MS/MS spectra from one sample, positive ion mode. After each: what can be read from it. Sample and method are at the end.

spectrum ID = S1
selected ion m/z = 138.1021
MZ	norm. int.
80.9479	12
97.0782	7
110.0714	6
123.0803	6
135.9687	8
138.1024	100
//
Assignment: Tentative composition C7H12N3+. Elutes at 845 s.

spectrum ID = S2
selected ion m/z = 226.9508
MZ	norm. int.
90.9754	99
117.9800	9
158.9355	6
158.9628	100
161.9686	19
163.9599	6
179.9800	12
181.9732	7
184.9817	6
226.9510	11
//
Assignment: Likely inorganic or metal-containing ion. (p = 0.80). Elutes at 846 s.

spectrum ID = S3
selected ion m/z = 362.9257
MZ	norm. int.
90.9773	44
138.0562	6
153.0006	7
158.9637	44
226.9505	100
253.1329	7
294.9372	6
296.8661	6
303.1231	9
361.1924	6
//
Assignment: Likely inorganic or metal-containing ion. (p = 0.80). Elutes at 846 s.

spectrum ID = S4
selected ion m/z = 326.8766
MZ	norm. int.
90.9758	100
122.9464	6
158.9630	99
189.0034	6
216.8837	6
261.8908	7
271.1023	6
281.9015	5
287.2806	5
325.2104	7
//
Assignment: Likely inorganic or metal-containing ion. (p = 0.80). Elutes at 847 s.

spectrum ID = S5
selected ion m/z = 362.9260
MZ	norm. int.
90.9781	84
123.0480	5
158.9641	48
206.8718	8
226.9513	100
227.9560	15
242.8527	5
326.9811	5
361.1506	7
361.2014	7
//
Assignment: Likely inorganic or metal-containing ion. (p = 0.80). Elutes at 847 s.

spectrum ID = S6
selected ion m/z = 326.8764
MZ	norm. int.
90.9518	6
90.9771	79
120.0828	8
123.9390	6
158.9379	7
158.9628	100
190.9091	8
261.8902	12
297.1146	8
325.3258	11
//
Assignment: Likely inorganic or metal-containing ion. A better scan would help confirm this. (p = 0.63). Elutes at 848 s.

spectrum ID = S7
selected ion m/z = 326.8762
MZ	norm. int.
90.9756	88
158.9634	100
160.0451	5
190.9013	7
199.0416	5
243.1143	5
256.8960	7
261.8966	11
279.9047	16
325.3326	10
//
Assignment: Likely inorganic or metal-containing ion. (p = 0.80). Elutes at 849 s.

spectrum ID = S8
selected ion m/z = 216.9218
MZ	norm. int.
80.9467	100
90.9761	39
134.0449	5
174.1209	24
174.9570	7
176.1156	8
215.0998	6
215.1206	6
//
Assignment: Probably not a sample metabolite as such: salt cluster ion, C2H2O4ClNa4+. A better scan would help confirm this. (p = 0.95). Elutes at 852 s.

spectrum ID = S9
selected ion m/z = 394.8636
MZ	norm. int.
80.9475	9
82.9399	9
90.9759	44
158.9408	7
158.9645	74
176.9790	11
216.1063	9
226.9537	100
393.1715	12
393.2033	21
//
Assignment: Likely inorganic or metal-containing ion. (p = 0.80). Elutes at 853 s.

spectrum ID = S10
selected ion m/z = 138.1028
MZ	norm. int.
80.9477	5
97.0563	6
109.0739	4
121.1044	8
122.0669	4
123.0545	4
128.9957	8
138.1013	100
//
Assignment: Tentative composition C7H12N3+. A better scan would help confirm this. Elutes at 854 s.

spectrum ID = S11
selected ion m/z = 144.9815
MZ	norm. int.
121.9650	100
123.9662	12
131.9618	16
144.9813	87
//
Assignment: Likely inorganic or metal-containing ion. (p = 0.80). Elutes at 855 s.

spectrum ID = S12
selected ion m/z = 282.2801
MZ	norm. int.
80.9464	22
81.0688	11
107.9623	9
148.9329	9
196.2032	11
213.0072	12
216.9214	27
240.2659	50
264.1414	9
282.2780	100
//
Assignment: Ion formula C18H36NO+; adduct and structure open. A better scan would help confirm this. Elutes at 855 s.

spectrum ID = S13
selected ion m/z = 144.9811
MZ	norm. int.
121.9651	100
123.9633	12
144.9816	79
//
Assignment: Tentative composition C2H7ClO3P+. Much of the strong signal is not assigned to this ion. Elutes at 857 s.

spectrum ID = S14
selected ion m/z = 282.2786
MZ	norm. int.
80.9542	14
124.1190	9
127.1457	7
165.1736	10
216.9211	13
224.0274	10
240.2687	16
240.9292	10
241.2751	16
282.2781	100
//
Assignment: Ion C18H36NO+, likely [M+H]+ of C18H35NO; structure open. Elutes at 857 s.

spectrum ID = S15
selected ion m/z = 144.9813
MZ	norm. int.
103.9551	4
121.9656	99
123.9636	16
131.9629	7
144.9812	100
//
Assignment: Likely inorganic or metal-containing ion. (p = 0.80). Elutes at 858 s.

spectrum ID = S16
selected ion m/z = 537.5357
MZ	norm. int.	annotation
281.2922	14	C18H37N2+
282.2793	100	C18H36NO+
283.2808	17
299.3051	17	C18H39N2O+
300.3079	4
537.5362	42	C34H69N2O2+ (precursor)
//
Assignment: Tentatively N-[2-(hexadecanoylamino)ethyl]hexadecanamide, CCCCCCCCCCCCCCCC(=O)NCCNC(=O)CCCCCCCCCCCCCCC or a related isomer (C34H68N2O2, [M+H]+). (p = 0.68). Elutes at 858 s.
Structure candidates for C34H68N2O2 [M+H]+, most likely first: N-[2-(hexadecanoylamino)ethyl]hexadecanamide, CCCCCCCCCCCCCCCC(=O)NCCNC(=O)CCCCCCCCCCCCCCC 0.68; other 0.32

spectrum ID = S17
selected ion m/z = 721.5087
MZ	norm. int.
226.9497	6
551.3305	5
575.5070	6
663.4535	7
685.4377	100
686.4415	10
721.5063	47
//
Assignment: Tentative composition C44H70N2O4P+. This ion alone may not settle the call. Much of the strong signal is not assigned to this ion. Elutes at 858 s.

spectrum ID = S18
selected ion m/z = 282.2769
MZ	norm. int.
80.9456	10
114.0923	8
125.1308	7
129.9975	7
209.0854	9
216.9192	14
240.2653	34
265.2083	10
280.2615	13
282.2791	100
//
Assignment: Ion formula C18H36NO+; adduct and structure open. A better scan would help confirm this. Elutes at 859 s.

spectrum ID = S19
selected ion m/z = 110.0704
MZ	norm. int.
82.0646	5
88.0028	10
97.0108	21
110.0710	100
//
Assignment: Ion C5H8N3+, likely [M+H]+ of C5H7N3; structure open. Elutes at 860 s.

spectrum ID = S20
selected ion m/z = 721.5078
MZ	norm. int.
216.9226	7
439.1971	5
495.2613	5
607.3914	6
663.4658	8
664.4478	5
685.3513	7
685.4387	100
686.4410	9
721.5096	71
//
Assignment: Tentative composition C44H70N2O4P+. This ion alone may not settle the call. Much of the strong signal is not assigned to this ion. Elutes at 861 s.

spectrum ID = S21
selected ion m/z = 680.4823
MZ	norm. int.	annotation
439.2061	49	C26H32O4P+
440.2118	21
495.2683	66	C30H40O4P+
496.2608	14	C29H39NO4P+
551.3323	36	C34H48O4P+
607.3910	70	C38H56O4P+ loss of C4H11N
608.3951	19
663.4563	100	C42H64O4P+ loss of NH3
664.4574	39
665.4552	14
//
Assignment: Likely Tris(2,4-di-tert-butylphenyl)phosphate, CC(C)(C)c1ccc(OP(=O)(Oc2ccc(C(C)(C)C)cc2C(C)(C)C)Oc2ccc(C(C)(C)C)cc2C(C)(C)C)c(C(C)(C)C)c1 (C42H63O4P, [M+NH4]+). Likely class: Organic phosphoric acids and derivatives. (p = 0.75). Elutes at 861 s.
Structure candidates for C42H63O4P [M+NH4]+, most likely first: Tris(2,4-di-tert-butylphenyl)phosphate, CC(C)(C)c1ccc(OP(=O)(Oc2ccc(C(C)(C)C)cc2C(C)(C)C)Oc2ccc(C(C)(C)C)cc2C(C)(C)C)c(C(C)(C)C)c1 0.75; other 0.25

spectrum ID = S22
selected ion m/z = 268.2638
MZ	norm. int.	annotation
83.0826	10
84.0879	7
90.9735	7
132.9884	7
158.9773	11
218.9788	7
226.2513	73	C15H32N+ loss of C2H2O
227.2511	7
251.1854	8
268.2624	100	C17H34NO+ (precursor)
//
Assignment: Tentative composition C17H34NO+. (p = 0.73). Elutes at 863 s.
Structure candidates for C17H35NO2 [M+H-H2O]+, most likely first: 3-(tetradecylamino)propanoic acid, CCCCCCCCCCCCCCNCCC(=O)O 0.12; other 0.88

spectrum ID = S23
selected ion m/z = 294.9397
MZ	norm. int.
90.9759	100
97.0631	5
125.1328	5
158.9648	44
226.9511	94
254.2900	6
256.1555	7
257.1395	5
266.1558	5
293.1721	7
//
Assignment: Probably not a sample metabolite as such: salt cluster ion, C4O4F6Na3+. (p = 0.97). Elutes at 863 s.

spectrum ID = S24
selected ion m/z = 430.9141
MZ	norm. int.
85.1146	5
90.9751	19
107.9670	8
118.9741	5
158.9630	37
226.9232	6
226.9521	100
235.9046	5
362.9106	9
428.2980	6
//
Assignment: Likely inorganic or metal-containing ion. (p = 0.80). Elutes at 864 s.

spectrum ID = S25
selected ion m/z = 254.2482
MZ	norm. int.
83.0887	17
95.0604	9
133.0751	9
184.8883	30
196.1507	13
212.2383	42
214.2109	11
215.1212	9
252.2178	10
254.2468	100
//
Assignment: Tentative composition C16H32NO+. A better scan would help confirm this. Elutes at 864 s.

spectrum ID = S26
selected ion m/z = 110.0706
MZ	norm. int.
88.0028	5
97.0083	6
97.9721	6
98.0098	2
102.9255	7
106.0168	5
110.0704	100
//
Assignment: Tentative composition C5H8N3+. A better scan would help confirm this. Elutes at 864 s.

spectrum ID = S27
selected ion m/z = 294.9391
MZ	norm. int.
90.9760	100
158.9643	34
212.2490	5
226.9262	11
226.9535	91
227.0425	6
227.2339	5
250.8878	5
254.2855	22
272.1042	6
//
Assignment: Likely inorganic or metal-containing ion. (p = 0.80). Elutes at 864 s.

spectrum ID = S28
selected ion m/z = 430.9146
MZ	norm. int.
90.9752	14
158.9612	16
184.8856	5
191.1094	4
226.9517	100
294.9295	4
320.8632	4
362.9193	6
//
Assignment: Likely inorganic or metal-containing ion. (p = 0.80). Elutes at 865 s.

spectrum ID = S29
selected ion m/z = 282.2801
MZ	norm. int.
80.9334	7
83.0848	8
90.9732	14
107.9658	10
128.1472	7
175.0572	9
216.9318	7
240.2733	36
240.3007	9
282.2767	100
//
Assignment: Tentative composition C18H36NO+. A better scan would help confirm this. Elutes at 865 s.

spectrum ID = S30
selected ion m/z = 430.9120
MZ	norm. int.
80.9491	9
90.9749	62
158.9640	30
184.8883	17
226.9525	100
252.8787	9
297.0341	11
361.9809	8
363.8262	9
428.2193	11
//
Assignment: Likely inorganic or metal-containing ion. A better scan would help confirm this. (p = 0.78). Elutes at 866 s.

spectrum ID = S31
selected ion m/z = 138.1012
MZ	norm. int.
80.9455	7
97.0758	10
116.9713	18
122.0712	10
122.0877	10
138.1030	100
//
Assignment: Tentative composition C7H12N3+. A better scan would help confirm this. Elutes at 867 s.

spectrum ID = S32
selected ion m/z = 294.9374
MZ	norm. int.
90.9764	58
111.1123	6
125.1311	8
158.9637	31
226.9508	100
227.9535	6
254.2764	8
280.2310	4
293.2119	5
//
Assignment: Likely inorganic or metal-containing ion. (p = 0.80). Elutes at 867 s.

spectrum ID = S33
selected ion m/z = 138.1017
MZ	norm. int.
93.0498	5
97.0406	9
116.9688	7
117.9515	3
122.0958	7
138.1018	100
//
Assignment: Tentative composition C7H12N3+. Elutes at 868 s.

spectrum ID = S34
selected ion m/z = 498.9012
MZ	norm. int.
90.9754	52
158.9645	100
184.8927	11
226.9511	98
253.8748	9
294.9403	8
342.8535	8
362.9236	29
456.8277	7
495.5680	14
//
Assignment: Likely inorganic or metal-containing ion. (p = 0.80). Elutes at 868 s.

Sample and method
Species: Citrus sinensis
MS platform: maXis 4G
Preparation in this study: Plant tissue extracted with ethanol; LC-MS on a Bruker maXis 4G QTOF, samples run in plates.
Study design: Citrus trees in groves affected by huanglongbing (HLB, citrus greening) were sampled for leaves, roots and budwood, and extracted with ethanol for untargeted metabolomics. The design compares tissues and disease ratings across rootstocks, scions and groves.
Sample metadata: hlb disease rating: 5; genotype: rootstock: Swingle; material: Budwood; strain: Valencia; health: Sick
Title: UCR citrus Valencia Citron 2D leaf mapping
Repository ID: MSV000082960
